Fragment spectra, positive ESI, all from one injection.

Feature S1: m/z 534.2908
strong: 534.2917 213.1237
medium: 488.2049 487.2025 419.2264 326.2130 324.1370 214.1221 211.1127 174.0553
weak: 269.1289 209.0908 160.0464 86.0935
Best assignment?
Ion C26H40N5O7+, likely [M+H]+ of C26H39N5O7; structure open. Confidence 0.79. Retention 162 s.
Annotated peaks: 534.2917 = C26H40N5O7+ (precursor); 419.2264 = C21H31N4O5+; 326.2130 = C21H28NO2+; 269.1289 = C16H17N2O2+; 214.1221 = C14H16NO+; 213.1237 = C10H17N2O3+; 211.1127 = C15H15O+; 209.0908 = C10H13N2O3+; 174.0553 = C10H8NO2+

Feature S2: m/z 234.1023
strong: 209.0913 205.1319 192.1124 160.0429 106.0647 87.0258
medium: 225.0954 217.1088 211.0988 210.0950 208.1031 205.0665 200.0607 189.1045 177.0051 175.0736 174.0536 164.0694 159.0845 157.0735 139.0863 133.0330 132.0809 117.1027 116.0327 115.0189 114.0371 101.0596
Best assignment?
By mass alone: 132.0809 C9H10N+, 117.1027 C5H13N2O+. No formula scored well. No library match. Retention 162 s.

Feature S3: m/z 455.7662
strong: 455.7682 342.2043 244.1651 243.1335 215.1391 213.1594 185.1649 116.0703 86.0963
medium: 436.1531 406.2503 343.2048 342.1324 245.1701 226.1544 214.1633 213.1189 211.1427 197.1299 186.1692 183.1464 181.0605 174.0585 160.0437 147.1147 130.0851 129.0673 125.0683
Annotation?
By mass alone: 116.0703 C5H10NO2+, 86.0963 C5H12N+. No formula scored well. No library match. Retention 163 s.

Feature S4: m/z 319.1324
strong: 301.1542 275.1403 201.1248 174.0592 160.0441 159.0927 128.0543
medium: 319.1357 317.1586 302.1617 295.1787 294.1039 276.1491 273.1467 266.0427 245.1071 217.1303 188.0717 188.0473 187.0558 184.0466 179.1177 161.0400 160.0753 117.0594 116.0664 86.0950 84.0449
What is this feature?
Ion C13H23N2O5S+, likely [M+H]+ of C13H22N2O5S; structure open. This scan alone may not settle the call. Confidence 0.86. Retention 163 s.
Annotated peaks: 319.1357 = C13H23N2O5S+ (precursor); 275.1403 = C12H23N2O3S+ (CO2 lost); 273.1467 = C12H21N2O5+ (CH2S lost); 201.1248 = C9H17N2O3+; 187.0558 = C12H11S+; 179.1177 = C10H15N2O+; 174.0592 = C7H12NO2S+; 160.0753 = C10H10NO+; 160.0441 = C6H10NO2S+; 159.0927 = C10H11N2+; 128.0543 = C6H10NS+; 86.0950 = C5H12N+; 84.0449 = C4H6NO+

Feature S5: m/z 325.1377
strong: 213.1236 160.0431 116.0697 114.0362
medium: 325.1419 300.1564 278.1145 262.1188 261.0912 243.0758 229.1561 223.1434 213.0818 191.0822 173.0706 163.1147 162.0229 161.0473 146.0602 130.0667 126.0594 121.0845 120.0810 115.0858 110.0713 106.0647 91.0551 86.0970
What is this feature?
By mass alone: 121.0845 C5H13O3+, 120.0810 C8H10N+, 116.0697 C5H10NO2+, 115.0858 C5H11N2O+, 86.0970 C5H12N+. No formula scored well. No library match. Retention 164 s.

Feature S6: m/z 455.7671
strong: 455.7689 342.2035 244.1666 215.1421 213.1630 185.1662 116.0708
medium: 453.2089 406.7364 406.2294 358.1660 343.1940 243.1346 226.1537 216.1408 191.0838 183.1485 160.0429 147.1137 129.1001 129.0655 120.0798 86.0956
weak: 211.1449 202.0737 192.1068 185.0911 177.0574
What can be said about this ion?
By mass alone: 116.0708 C5H10NO2+, 86.0956 C5H12N+. No formula scored well. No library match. Retention 164 s.

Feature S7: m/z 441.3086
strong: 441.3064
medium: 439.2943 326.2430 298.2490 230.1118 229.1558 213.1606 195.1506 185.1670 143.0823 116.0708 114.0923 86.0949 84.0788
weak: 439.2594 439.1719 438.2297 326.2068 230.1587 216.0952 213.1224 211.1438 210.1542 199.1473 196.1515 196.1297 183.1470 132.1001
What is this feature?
Ion C22H41N4O5+, likely [M+H]+ of C22H40N4O5; structure open. Confidence 0.87. Retention 166 s.
Annotated peaks: 441.3064 = C22H41N4O5+ (precursor); 326.2430 = C17H32N3O3+; 326.2068 = C16H28N3O4+; 298.2490 = C16H32N3O2+; 230.1118 = C9H16N3O4+; 229.1558 = C11H21N2O3+; 213.1606 = C11H21N2O2+; 213.1224 = C10H17N2O3+; 211.1438 = C11H19N2O2+; 199.1473 = C15H19+; 196.1297 = C6H18N3O4+; 195.1506 = C11H19N2O+; 143.0823 = C6H11N2O2+; 116.0708 = C5H10NO2+; 114.0923 = C6H12NO+; 86.0949 = C5H12N+

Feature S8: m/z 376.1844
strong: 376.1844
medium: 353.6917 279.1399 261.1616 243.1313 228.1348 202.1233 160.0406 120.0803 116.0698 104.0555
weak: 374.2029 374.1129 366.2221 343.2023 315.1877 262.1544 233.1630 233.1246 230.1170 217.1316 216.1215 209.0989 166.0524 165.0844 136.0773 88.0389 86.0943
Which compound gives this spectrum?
By mass alone: 116.0698 C5H10NO2+, 88.0389 C3H6NO2+. No formula scored well. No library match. Retention 166 s.

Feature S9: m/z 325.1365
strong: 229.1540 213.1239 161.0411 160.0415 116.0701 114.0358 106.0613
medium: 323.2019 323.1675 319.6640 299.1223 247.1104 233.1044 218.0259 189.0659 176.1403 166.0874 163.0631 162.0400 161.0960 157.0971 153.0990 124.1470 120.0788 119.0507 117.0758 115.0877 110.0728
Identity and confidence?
By mass alone: 116.0701 C5H10NO2+, 115.0877 C5H11N2O+. No formula scored well. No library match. Retention 166 s.

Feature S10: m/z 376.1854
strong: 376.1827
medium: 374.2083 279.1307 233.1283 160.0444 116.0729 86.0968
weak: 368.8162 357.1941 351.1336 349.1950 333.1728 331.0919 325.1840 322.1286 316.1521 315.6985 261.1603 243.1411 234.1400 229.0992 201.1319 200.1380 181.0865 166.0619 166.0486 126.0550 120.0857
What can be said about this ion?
Tentative composition C17H27N3NaO5+. Another ion of the same compound would help confirm this. Confidence 0.69. Retention 167 s.
Annotated peaks: 376.1827 = C17H27N3NaO5+ (precursor); 316.1521 = C16H23NNaO4+ (CH4N2O lost); 261.1603 = C15H21N2O2+; 181.0865 = C10H13O3+; 126.0550 = C6H8NO2+; 86.0968 = C5H12N+

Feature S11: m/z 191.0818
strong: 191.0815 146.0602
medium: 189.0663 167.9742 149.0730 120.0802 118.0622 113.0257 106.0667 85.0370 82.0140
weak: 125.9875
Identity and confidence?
Tentative composition C10H11N2O2+. Confidence 0.85. Retention 169 s.
Structure candidates for C10H10N2O2 [M+H]+, most likely first: 6-hydroxy-1H-indole-3-acetamide, NC(=O)Cc1c[nH]c2cc(O)ccc12: 11%; other: 89%
Annotated peaks: 191.0815 = C10H11N2O2+ (precursor); 146.0602 = C9H8NO+ (CH3NO lost); 120.0802 = C8H10N+ (C2HNO2 lost); 106.0667 = C7H8N+ (C3H3NO2 lost)

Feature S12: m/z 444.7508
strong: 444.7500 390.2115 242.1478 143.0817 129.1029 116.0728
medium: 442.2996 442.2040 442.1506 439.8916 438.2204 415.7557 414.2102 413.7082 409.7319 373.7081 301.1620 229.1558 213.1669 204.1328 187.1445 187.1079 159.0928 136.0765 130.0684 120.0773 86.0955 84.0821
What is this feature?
Mass differences fit CH5N to 413.7082. By mass alone: 86.0955 C5H12N+, 84.0821 C5H10N+. No formula scored well. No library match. Retention 169 s.

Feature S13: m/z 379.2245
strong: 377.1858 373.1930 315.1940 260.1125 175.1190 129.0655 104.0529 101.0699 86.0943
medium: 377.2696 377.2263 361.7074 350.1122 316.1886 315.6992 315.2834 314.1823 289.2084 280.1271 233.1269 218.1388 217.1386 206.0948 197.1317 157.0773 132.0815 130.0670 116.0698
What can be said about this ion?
By mass alone: 116.0698 C5H10NO2+, 101.0699 C4H9N2O+. No formula scored well. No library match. Retention 169 s.

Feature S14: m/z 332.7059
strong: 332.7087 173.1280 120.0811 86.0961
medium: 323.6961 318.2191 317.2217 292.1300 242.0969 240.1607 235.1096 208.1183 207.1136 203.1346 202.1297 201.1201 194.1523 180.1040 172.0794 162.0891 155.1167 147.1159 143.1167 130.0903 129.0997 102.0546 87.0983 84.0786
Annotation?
By mass alone: 120.0811 C8H10N+, 102.0546 C4H8NO2+, 86.0961 C5H12N+. No formula scored well. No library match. Retention 172 s.

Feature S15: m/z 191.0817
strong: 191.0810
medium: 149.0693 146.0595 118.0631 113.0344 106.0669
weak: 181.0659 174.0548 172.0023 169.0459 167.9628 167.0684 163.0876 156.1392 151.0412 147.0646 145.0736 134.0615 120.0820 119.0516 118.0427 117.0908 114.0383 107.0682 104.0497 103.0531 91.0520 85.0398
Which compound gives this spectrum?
Ion C10H11N2O2+, likely [M+H]+ of C10H10N2O2; structure open. Confidence 0.71. Retention 173 s.
Annotated peaks: 191.0810 = C10H11N2O2+ (precursor); 174.0548 = C10H8NO2+ (NH3 lost); 163.0876 = C9H11N2O+ (CO lost); 149.0693 = C8H9N2O+ (C2H2O lost); 146.0595 = C9H8NO+ (CH3NO lost); 134.0615 = C8H8NO+ (C2H3NO lost); 120.0820 = C8H10N+ (C2HNO2 lost); 113.0344 = C4H5N2O2+ (C6H6 lost); 104.0497 = C7H6N+ (C3H5NO2 lost); 103.0531 = C8H7+ (C2H4N2O2 lost); 85.0398 = C3H5N2O+

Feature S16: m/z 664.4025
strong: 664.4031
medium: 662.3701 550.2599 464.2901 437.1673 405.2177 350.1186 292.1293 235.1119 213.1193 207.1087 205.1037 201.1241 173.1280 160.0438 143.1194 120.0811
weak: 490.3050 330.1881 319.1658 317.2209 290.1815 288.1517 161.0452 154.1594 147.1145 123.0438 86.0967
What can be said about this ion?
By mass alone: 154.1594 C10H20N+, 143.1194 C7H15N2O+, 120.0811 C8H10N+, 86.0967 C5H12N+. No formula scored well. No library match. Retention 174 s.

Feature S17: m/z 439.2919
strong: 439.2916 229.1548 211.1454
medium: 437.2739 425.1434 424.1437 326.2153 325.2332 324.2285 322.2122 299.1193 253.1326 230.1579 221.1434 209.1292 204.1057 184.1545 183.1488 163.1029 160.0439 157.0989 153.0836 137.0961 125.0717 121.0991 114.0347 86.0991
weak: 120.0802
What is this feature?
Ion C22H39N4O5+, likely [M+H]+ of C22H38N4O5; structure open. Likely class: Polypeptides. This scan alone may not settle the call. Confidence 0.89. Retention 175 s.
Structure candidates for C22H38N4O5 [M+H]+, most likely first: CCC(C)C(N)C(=O)N1CCCC1C(=O)NC(CC(C)C)C(=O)N1CCCC1C(=O)O (in silico): 6%; CC(C)CC(N)C(=O)N1CCCC1C(=O)NC(CC(C)C)C(=O)N1CCCC1C(=O)O (in silico): 5%; CCC(C)C(NC(=O)C1CCCN1C(=O)C(N)CC(C)C)C(=O)N1CCCC1C(=O)O (in silico): 3%; other: 86%
Annotated peaks: 439.2916 = C22H39N4O5+ (precursor); 324.2285 = C17H30N3O3+; 322.2122 = C17H28N3O3+; 229.1548 = C11H21N2O3+; 211.1454 = C11H19N2O2+; 209.1292 = C11H17N2O2+; 183.1488 = C10H19N2O+; 137.0961 = C9H13O+; 125.0717 = C6H9N2O+; 120.0802 = C8H10N+

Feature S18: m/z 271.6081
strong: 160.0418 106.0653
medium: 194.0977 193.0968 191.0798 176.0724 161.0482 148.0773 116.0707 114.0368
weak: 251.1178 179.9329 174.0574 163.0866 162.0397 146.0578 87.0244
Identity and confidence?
No formula scored well. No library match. Retention 175 s.

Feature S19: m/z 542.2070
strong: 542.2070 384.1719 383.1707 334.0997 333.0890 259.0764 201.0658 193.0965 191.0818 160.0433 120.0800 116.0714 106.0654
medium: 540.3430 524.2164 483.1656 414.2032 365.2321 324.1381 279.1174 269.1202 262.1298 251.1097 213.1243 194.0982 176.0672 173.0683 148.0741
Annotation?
By mass alone: 116.0714 C5H10NO2+, 106.0654 C7H8N+. No formula scored well. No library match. Retention 176 s.

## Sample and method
Organism: Mus musculus
Acquired on: maXis
Preparation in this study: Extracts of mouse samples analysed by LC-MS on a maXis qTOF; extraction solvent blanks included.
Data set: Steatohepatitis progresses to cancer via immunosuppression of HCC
